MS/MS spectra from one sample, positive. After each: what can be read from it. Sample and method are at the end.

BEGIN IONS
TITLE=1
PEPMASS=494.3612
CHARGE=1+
60.0813 90 C3H10N+
86.0967 353 C5H12N+
104.1072 999 C5H14NO+
125.0001 224 C2H6O4P+
155.0107 54 C3H8O5P+
181.0262 93 C5H10O5P+
184.0737 788 C5H15NO4P+
222.9891 53
240.1003 55 C8H19NO5P+
494.3611 83 C25H53NO6P+ precursor
END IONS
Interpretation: Likely the lipid LPC O-17:1 (C25H52NO6P, [M+H]+). (p = 0.90). Eluted at 5.5 min.

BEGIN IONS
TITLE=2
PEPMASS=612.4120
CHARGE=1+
81.0702 339 C6H9+
85.0286 221 C4H5O2+
120.0811 272 C8H10N+
141.0185 999 C6H5O4+
159.1173 306 C12H15+
161.1328 264 C12H17+
199.1488 272 C15H19+
213.1642 237 C16H21+
281.1290 378
383.3315 638 C27H43O+
END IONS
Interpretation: Best ion formula, uncertain: C33H58NO9+. This ion alone may not settle the call. (p = 0.65). Eluted at 4.2 min.

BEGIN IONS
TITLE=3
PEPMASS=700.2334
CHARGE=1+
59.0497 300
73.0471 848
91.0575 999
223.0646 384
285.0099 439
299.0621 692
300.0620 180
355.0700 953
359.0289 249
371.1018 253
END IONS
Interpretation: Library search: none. Formula: undetermined. Fragments with one fitting formula: 59.0497 C3H7O+. Eluted at 7.5 min.

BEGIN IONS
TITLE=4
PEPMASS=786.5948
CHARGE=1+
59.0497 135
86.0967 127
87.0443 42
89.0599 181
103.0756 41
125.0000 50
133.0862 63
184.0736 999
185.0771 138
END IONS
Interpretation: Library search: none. Formula: undetermined. Fragments with one fitting formula: 133.0862 C6H13O3+, 89.0599 C4H9O2+, 86.0967 C5H12N+, 59.0497 C3H7O+. Eluted at 6.9 min.

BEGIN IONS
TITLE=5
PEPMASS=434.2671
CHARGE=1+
81.0702 332 C6H9+
90.9767 189
93.0701 185 C7H9+
95.0857 324 C7H11+
98.9844 320 H4O4P+
109.1014 245 C8H13+
121.1013 186 C9H13+
155.0107 999 C3H8O5P+
245.2268 188 C18H29+
263.2377 393 C18H31O+
END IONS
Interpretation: Best ion formula, uncertain: C21H41NO6P+. (p = 0.53). Eluted at 5.8 min.
Candidates for C21H37O6P [M+NH4]+, with the chance of each: CPA(18:2(9Z,12Z)/0:0), CCCCCC=CCC=CCCCCCCCC(=O)OCC1COP(=O)(O)O1, p=0.44; something else, p=0.56

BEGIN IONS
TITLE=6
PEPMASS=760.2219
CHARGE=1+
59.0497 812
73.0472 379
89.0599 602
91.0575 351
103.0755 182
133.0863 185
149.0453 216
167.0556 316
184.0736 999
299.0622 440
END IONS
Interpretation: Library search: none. Formula: undetermined. Fragments with one fitting formula: 133.0863 C6H13O3+, 103.0755 C5H11O2+, 89.0599 C4H9O2+, 59.0497 C3H7O+. Eluted at 7.1 min.

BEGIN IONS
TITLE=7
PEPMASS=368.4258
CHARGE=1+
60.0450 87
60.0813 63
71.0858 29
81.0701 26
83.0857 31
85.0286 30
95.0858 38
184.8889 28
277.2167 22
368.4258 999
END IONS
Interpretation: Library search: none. Formula: undetermined. Fragments with one fitting formula: 95.0858 C7H11+, 85.0286 C4H5O2+, 83.0857 C6H11+, 81.0701 C6H9+, 71.0858 C5H11+, 60.0813 C3H10N+, 60.0450 C2H6NO+. Eluted at 6.5 min.

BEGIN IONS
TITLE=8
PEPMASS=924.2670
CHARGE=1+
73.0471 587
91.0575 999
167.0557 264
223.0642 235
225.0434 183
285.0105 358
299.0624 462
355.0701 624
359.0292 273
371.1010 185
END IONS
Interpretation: Likely siloxane background ion. (p = 0.95). Eluted at 7.7 min.

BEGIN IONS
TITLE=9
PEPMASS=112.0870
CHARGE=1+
68.0499 43 C4H6N+ (loss of CH4N2)
70.0655 158 C4H8N+ (loss of CH2N2)
71.0607 163 C3H7N2+ (loss of C2H3N)
85.0762 66 C4H9N2+ (loss of HCN)
88.0044 99
89.0021 170
95.0605 79 C5H7N2+ (loss of NH3)
96.0809 77
98.0074 63
112.0871 999 C5H10N3+ precursor
END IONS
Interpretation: The ion is C5H10N3+. (p = 1.00). Eluted at 8.0 min.

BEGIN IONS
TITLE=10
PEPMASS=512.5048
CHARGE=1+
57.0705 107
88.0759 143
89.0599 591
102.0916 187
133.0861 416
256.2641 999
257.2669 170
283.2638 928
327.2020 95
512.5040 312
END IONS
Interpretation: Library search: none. Formula: undetermined. Fragments with one fitting formula: 133.0861 C6H13O3+, 102.0916 C5H12NO+, 89.0599 C4H9O2+, 88.0759 C4H10NO+, 57.0705 C4H9+. Eluted at 6.7 min.

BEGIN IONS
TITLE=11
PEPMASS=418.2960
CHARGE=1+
60.0814 220 C3H10N+
67.0547 152 C5H7+
79.0545 107 C6H7+
81.0703 133 C6H9+
85.0287 999 C4H5O2+
93.0702 108 C7H9+
95.0857 107 C7H11+
119.0856 140 C9H11+
162.0224 113
418.2962 403 C25H40NO4+ precursor
END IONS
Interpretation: A weak lead: CAR 18:5, C25H39NO4, [M+H]+. (p = 0.66). Eluted at 4.6 min.

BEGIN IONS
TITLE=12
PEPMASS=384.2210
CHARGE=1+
72.0812 445 C4H10N+
81.0702 370 C6H9+
95.0857 366 C7H11+
105.0701 470 C8H9+
119.0857 355 C9H11+
130.0501 999 C5H8NO3+
133.1014 373 C10H13+
159.1173 502 C12H15+
189.1642 342 C14H21+
365.3171 400
END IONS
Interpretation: Best ion formula, uncertain: C20H34NO4S+. (p = 0.57). Eluted at 4.3 min.

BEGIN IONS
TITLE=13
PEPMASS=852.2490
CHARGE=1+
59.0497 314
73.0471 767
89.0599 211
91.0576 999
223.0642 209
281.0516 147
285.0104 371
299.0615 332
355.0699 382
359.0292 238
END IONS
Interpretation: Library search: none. Formula: undetermined. Fragments with one fitting formula: 89.0599 C4H9O2+, 59.0497 C3H7O+. Eluted at 8.0 min.

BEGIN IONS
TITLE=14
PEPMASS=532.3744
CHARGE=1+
86.0967 272 C5H12N+
95.0858 99 C7H11+
104.1072 999 C5H14NO+
120.8978 74
146.9821 79 C2H5NaO4P+
249.2961 72
267.7042 85
347.2644 74
358.1653 74
473.3006 193 C23H47NaO6P+ (loss of C3H9N)
END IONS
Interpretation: Likely the lipid LPC O-18:0 (C26H56NO6P, [M+Na]+). A better scan would help confirm this. (p = 0.78). Eluted at 5.7 min.

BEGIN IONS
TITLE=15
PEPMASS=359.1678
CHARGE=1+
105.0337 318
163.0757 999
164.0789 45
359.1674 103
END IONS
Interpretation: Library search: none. Formula: undetermined. Eluted at 6.5 min.

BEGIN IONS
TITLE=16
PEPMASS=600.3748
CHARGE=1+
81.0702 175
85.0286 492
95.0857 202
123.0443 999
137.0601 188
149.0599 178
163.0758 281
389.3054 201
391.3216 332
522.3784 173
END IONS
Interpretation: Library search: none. Formula: undetermined. Fragments with one fitting formula: 137.0601 C8H9O2+, 123.0443 C7H7O2+, 95.0857 C7H11+, 85.0286 C4H5O2+, 81.0702 C6H9+. Eluted at 4.6 min.

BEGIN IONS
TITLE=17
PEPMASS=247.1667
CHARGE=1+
84.9598 69
124.0872 999 C6H10N3+
125.0905 59
206.9172 105
224.9278 668
237.9081 58
END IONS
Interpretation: Best ion formula, uncertain: C12H19N6+. A better scan would help confirm this. (p = 0.87). Eluted at 8.4 min.

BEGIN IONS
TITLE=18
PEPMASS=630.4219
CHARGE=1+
59.0497 416 C3H7O+
81.0701 235 C6H9+
95.0857 256 C7H11+
126.0222 265
131.0705 455 C6H11O3+
141.0185 558 C6H5O4+
145.1014 239 C11H13+
383.3314 999
384.3344 250
401.3426 524 C27H45O2+
END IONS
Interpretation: C33H60NO10+; most likely C33H56O10 as [M+NH4]+. No structure assigned. Class: Steroids and steroid derivatives. (p = 0.91). Eluted at 4.3 min.

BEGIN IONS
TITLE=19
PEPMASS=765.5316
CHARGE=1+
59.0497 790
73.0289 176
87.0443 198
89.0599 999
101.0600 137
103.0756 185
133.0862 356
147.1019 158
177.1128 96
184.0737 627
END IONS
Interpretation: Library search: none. Formula: undetermined. Fragments with one fitting formula: 147.1019 C7H15O3+, 133.0862 C6H13O3+, 103.0756 C5H11O2+, 101.0600 C5H9O2+, 89.0599 C4H9O2+, 87.0443 C4H7O2+, 73.0289 C3H5O2+, 59.0497 C3H7O+. Eluted at 6.5 min.

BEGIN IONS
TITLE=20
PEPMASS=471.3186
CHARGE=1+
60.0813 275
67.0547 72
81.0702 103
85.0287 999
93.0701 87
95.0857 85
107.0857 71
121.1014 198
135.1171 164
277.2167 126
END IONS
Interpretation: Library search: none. Formula candidates: C23H43N4O6+ (score 0.40, explains 96%). Fragments with one fitting formula: 135.1171 C10H15+, 121.1014 C9H13+, 107.0857 C8H11+, 95.0857 C7H11+, 93.0701 C7H9+, 85.0287 C4H5O2+, 81.0702 C6H9+, 67.0547 C5H7+, 60.0813 C3H10N+. Eluted at 4.7 min.

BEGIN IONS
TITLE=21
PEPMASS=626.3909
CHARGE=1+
81.0701 115 C6H9+
89.0599 134 C4H9O2+
95.0856 104 C7H11+
105.0700 199 C8H9+
137.0598 256 C8H9O2+
163.0757 228 C10H11O2+
177.0913 999 C11H13O2+
178.0948 168
191.1071 291 C12H15O2+
415.3217 194 C27H43O3+
END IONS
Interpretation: Best ion formula, uncertain: C33H56NO10+. (p = 0.84). Eluted at 5.5 min.

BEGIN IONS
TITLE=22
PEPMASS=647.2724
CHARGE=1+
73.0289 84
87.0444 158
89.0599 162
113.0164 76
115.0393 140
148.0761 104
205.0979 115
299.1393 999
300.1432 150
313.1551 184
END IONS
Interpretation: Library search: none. Formula candidates: C34H39N4O9+ (score 0.09, explains 86%). Fragments with one fitting formula: 115.0393 C5H7O3+, 89.0599 C4H9O2+, 87.0444 C4H7O2+, 73.0289 C3H5O2+. Eluted at 4.5 min.

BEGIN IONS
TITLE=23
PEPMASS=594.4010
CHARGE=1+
81.0701 336 C6H9+
85.0286 283 C4H5O2+
95.0857 312 C7H11+
141.0186 999 C6H5O4+
145.1013 226 C11H13+
159.1172 370 C12H15+
161.1328 229 C12H17+
180.1022 764 C10H14NO2+
199.1486 223 C15H19+
383.3311 485 C27H43O+
END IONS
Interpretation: Best ion formula, uncertain: C33H56NO8+. (p = 0.77). Eluted at 4.4 min.

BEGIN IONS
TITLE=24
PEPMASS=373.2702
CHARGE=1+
60.0450 213 C2H6NO+
60.0813 140 C3H10N+
85.0287 999 C4H5O2+
90.9768 122
106.0501 705 C3H8NO3+
145.0611 858 C5H9N2O3+
211.2061 160 C14H27O+
240.2326 175 C15H30NO+
268.2275 219 C16H30NO2+
355.2599 159 C19H35N2O4+ (loss of H2O)
END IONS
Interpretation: [M+H]+ of C19H36N2O5; a weak lead is CCCCCCCCCCCCCC(=O)NCC(=O)NC(CO)C(=O)O or something close to it. Class: Carboxylic acids and derivatives. (p = 0.65). Eluted at 4.9 min.
Candidates for C19H36N2O5 [M+H]+, with the chance of each: CCCCCCCCCCCCCC(=O)NCC(=O)NC(CO)C(=O)O, p=0.65; something else, p=0.35

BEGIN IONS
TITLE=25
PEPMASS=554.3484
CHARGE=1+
86.0967 178 C5H12N+
88.0395 488 C3H6NO2+
104.1071 999 C5H14NO+
105.1105 165
106.0500 273 C3H8NO3+
142.9388 209
155.0106 281 C3H8O5P+
184.0736 935 C5H15NO4P+
185.0771 237
369.3369 430 C23H45O3+
END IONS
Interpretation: A weak lead: LPS 20:0, C26H52NO9P, [M+H]+. (p = 0.66). Eluted at 6.2 min.

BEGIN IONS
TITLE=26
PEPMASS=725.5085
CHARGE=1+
57.0340 85 C3H5O+
59.0497 845 C3H7O+
73.0288 144 C3H5O2+
87.0443 203 C4H7O2+
89.0599 999
101.0599 163 C5H9O2+
103.0755 313 C5H11O2+
133.0861 397
147.1019 140 C7H15O3+
177.1125 80
END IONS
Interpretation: Best ion formula, uncertain: C39H75NaO8P+. This ion alone may not settle the call. (p = 0.58). Eluted at 7.1 min.

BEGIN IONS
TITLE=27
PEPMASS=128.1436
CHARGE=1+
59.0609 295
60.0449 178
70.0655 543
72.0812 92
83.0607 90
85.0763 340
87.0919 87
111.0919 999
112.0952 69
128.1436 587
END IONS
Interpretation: C8H18N+; most likely C8H17N as [M+H]+. No structure assigned. Some main peaks are unassigned, so the spectrum may be mixed. Eluted at 8.1 min.

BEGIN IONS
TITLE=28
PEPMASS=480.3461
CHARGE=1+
60.0813 156 C3H10N+
85.0287 687 C4H5O2+
89.0598 240
104.1071 182 C5H14NO+
133.0860 161
155.0108 175 C3H8O5P+
308.3316 999 C21H42N+
309.3349 159
326.3421 556 C21H44NO+
480.3462 141 C24H51NO6P+ precursor
END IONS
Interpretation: Likely the lipid LPE O-19:1 (C24H50NO6P, [M+H]+). (p = 0.79). Eluted at 6.0 min.

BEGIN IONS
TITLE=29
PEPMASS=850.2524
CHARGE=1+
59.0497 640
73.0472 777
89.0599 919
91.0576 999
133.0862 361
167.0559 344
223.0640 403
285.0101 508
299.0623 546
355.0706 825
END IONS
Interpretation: Likely siloxane background ion. (p = 0.95). Eluted at 7.0 min.

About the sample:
Organism: Mus musculus
Instrument: Q Exactive
Method: C18 positive mode DDA Q Exactive
Material: feces
Study: Maternal Infant Mouse Antibiotics
Keywords: antibiotics, milk
MassIVE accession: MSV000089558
